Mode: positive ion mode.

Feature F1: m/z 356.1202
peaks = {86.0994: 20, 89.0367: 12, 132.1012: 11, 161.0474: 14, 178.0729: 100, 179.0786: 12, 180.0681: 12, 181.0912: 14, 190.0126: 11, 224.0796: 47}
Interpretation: C13H18N5O7+; most likely C13H17N5O7 as [M+H]+. No structure assigned. It comes off at 167 s.
Chance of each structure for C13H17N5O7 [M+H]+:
CC(Nc1nc(O)c2ncn(C3OC(CO)C(O)C3O)c2n1)C(=O)O: 0.40
Asperopterin A, Cn1c(=O)c(COC2OC(CO)C(O)C2O)nc2c(O)nc(=N)[nH]c21: 0.08
none of these: 0.52
Peak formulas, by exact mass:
224.0796 = C10H12N2O4+•
180.0681 = C12H8N2+•
178.0729 = C7H8N5O+
161.0474 = C9H7NO2+•
132.1012 = C6H14NO2+

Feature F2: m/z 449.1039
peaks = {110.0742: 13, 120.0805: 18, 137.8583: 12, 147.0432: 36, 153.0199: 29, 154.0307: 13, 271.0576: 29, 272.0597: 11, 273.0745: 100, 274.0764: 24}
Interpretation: Fragments with one fitting formula: 120.0805 C8H10N+. No formula scored well. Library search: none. It comes off at 243 s.

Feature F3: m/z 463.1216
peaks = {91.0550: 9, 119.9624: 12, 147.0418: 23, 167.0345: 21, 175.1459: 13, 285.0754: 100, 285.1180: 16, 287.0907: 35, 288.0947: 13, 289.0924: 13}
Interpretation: Mass differences fit C6H8O6 to 287.0907. Fragments with one fitting formula: 91.0550 C7H7+. No formula scored well. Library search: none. It comes off at 285 s.

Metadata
Source: Mus musculus
Acquired on: maXis
Sample metadata: genotype: germ free; method: extraction methanol-water (1:1); C18 positive ESI; sex: female; health: healthy; extract: methanol-water (1:1)
Dataset: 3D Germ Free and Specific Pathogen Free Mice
Tags: mouse
Accession: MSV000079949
